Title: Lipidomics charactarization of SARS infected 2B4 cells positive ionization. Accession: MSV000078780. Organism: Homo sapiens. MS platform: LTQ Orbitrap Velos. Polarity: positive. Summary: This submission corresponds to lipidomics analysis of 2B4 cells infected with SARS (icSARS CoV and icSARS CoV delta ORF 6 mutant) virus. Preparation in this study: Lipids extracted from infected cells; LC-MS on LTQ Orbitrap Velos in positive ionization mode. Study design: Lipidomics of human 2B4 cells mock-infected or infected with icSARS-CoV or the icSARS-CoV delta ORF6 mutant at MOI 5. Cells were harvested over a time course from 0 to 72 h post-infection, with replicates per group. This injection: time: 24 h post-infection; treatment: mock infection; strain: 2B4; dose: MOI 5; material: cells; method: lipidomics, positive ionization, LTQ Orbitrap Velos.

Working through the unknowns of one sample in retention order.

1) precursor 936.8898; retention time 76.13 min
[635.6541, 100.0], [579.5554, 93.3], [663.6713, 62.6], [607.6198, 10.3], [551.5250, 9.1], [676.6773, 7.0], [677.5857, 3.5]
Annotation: Tentative composition C59H118NO6+. Class: Glycerolipids. Confidence 0.76.

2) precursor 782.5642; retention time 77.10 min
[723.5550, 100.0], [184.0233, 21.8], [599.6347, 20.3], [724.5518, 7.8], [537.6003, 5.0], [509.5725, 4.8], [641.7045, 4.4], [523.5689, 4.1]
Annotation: Likely formula C44H80NO8P ([M+H]+, ion C44H81NO8P+). Class: Glycerophospholipids. A better scan would help confirm this. Confidence 0.75.
Peak assignments: 184.0233 C7H6NO5+ | 723.5550 C42H78NO6P+•

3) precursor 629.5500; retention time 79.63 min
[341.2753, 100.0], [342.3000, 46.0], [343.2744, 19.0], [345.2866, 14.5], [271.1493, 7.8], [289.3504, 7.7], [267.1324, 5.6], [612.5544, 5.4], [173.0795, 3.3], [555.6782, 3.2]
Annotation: Tentative composition C41H73O4+. A better scan would help confirm this. Much of the strong signal is not assigned to this ion.

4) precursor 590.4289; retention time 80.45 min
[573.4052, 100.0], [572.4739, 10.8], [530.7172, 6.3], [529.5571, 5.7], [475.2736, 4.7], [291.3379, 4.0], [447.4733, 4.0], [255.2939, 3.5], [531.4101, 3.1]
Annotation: Tentative composition C37H56N3O3+. Confidence 0.55.
Peak assignments: 573.4052 C37H53N2O3+ loss of NH3

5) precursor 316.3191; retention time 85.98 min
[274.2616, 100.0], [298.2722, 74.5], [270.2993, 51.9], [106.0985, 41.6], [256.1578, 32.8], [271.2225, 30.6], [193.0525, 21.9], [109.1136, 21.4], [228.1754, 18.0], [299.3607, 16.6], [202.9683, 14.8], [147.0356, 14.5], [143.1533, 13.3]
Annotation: Tentative composition C19H42NO2+.
